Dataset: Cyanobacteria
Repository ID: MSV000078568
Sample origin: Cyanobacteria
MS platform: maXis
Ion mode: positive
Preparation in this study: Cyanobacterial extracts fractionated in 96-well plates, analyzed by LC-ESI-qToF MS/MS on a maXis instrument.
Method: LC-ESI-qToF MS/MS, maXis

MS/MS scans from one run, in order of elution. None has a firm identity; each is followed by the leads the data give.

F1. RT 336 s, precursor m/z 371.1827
371.182 100 precursor
339.156 82 C19H24NaO4+ (CH4O lost)
340.159 18
353.168 16
330.210 7
354.177 5
165.126 5
282.196 5
180.116 4
323.197 4
159.117 3 C12H15+
163.007 3
Call: Best ion formula, uncertain: C20H28NaO5+.

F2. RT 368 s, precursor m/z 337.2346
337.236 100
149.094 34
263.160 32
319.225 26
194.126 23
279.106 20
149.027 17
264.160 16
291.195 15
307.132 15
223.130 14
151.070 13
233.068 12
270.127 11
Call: Best ion formula, uncertain: C20H33O4+. A better scan would help confirm this. Much of the strong signal is not assigned to this ion.

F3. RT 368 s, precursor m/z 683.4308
683.433 100 precursor
301.141 16
679.493 8
401.228 8
169.020 7
243.082 7
207.117 7 C16H15+
302.068 7
220.012 7
461.168 7
336.268 7
681.378 7
205.114 6
239.092 6 C12H15O5+
Call: Best ion formula, uncertain: C35H64NaO11+. Another ion of the same compound would help confirm this.
